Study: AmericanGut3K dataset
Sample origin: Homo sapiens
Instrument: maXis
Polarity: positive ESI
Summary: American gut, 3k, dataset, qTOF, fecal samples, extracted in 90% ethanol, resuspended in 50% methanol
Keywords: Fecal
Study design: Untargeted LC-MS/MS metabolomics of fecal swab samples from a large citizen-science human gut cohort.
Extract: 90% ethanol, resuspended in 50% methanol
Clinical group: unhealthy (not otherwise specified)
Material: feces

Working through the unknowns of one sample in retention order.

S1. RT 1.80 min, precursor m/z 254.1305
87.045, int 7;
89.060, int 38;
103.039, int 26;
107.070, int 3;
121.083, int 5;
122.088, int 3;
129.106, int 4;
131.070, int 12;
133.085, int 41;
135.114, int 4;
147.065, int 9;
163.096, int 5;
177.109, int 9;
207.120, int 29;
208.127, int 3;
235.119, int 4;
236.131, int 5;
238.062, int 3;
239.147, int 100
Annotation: Not annotated.

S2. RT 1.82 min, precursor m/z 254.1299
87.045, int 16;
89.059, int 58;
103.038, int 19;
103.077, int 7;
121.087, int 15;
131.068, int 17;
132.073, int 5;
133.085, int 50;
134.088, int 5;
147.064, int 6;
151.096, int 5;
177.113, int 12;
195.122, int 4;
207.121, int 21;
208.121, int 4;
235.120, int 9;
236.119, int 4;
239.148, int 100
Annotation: No confident match or formula.

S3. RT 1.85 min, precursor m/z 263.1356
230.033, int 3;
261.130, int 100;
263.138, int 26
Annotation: Tentative composition C12H20N2NaO3+. This ion alone may not settle the call.

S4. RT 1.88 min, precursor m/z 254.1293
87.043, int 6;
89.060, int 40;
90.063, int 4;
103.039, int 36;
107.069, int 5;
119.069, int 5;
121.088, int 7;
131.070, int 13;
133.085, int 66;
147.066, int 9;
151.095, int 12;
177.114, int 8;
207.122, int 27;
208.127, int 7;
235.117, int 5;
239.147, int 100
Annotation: Not annotated.

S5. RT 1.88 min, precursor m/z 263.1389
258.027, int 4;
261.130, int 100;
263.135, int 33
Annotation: Tentative composition C14H19N2O3+. This ion alone may not settle the call.

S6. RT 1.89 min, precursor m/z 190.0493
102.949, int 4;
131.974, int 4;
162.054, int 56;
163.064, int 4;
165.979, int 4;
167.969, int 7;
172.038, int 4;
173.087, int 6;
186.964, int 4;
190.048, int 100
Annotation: Tentatively Kynurenic acid, O=C(O)c1cc(=O)c2ccccc2[nH]1 (C10H7NO3, [M+H]+).
Peak formulas, by exact mass: 162.054 = C9H8NO2+ (loss of CO); 172.038 = C10H6NO2+ (loss of H2O); 190.048 = C10H8NO3+ (precursor)
Candidates for C10H7NO3 [M+H]+, with the chance of each: Kynurenic acid, O=C(O)c1cc(=O)c2ccccc2[nH]1: 0.53; 8-hydroxy-2-quinolinecarboxylic acid, O=C(O)c1ccc2cccc(O)c2n1: 0.09; none of these: 0.38

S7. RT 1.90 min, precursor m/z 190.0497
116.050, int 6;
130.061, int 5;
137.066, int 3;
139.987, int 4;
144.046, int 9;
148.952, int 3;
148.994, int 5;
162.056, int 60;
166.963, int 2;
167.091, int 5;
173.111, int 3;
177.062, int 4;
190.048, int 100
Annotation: The ion is C10H8NO3+. A better scan would help confirm this.

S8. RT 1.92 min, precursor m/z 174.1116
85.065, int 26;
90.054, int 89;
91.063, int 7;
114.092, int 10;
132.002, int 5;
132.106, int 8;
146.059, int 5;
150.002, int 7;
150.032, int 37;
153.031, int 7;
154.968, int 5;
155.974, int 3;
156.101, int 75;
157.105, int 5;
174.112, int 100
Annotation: Tentative composition C8H16NO3+. A better scan would help confirm this.
Peak formulas, by exact mass: 85.065 = C5H9O+ (loss of C3H7NO2); 90.054 = C3H8NO2+ (loss of C5H8O); 156.101 = C8H14NO2+ (loss of H2O); 174.112 = C8H16NO3+ (precursor)

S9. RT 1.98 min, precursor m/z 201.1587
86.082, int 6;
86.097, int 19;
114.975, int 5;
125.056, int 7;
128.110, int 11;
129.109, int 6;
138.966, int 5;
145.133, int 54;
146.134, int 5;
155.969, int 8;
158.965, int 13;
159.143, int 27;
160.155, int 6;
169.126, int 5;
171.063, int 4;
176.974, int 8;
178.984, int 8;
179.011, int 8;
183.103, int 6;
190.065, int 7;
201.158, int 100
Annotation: Low-mass fragments fit 160.155 C6H18N5+, 86.097 C5H12N+. Often a marker: 86.097 (leucine or isoleucine immonium); isomers are possible.

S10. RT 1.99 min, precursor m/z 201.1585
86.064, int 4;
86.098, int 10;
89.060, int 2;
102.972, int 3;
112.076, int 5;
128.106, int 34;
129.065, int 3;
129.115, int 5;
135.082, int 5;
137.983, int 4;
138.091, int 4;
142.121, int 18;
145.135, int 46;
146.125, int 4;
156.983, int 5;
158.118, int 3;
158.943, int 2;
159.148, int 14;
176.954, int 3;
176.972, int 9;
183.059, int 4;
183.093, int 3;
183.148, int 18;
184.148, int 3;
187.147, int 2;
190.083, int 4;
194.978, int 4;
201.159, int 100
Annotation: The ion is C10H21N2O2+. A better scan would help confirm this.

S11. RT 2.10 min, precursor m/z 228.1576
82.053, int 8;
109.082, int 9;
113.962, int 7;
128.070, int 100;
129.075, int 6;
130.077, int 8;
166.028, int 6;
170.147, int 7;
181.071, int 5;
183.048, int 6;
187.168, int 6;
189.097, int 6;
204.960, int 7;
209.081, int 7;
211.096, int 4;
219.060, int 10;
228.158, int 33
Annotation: The ion is C12H22NO3+. A better scan would help confirm this.
Peak formulas, by exact mass: 128.070 = C6H10NO2+ (loss of C6H12O); 228.158 = C12H22NO3+ (precursor)

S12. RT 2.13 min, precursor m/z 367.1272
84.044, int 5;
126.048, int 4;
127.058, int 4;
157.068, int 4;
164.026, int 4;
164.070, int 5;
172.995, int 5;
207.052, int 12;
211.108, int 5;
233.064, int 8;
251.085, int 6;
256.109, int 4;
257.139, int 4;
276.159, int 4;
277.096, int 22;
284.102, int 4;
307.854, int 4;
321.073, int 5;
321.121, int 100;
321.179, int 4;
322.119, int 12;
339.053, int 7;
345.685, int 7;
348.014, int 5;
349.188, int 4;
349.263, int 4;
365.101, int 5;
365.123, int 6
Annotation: Tentative composition C20H19N2O5+. A better scan would help confirm this.

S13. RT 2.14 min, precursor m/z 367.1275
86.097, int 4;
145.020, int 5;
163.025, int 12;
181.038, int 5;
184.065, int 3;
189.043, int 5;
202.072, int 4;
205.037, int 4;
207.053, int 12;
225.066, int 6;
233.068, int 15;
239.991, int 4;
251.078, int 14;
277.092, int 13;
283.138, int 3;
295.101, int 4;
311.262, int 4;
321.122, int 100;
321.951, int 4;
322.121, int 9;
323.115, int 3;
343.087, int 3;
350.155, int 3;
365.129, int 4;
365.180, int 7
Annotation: Ion C20H19N2O5+, likely [M+H]+ of C20H18N2O5; structure open. A better scan would help confirm this.
Peak formulas, by exact mass: 163.025 = C8H5NO3+•; 225.066 = C13H9N2O2+ (loss of C7H10O3); 233.068 = C12H11NO4+•; 251.078 = C12H13NO5+•; 321.122 = C19H17N2O3+ (loss of CH2O2)

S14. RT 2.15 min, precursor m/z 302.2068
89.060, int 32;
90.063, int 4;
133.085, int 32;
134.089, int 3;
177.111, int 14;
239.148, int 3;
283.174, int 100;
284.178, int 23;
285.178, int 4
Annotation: Probably not a sample metabolite as such: magnesium adduct ion, MgC16H31O2Na+.

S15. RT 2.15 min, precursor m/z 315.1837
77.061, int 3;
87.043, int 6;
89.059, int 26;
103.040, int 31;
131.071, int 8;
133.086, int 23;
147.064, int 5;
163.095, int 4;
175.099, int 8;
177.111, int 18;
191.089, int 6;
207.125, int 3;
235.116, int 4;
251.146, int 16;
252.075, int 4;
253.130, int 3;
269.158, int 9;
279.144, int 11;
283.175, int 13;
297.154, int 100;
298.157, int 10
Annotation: Probably not a sample metabolite as such: magnesium adduct ion, MgC15H31O3S+.
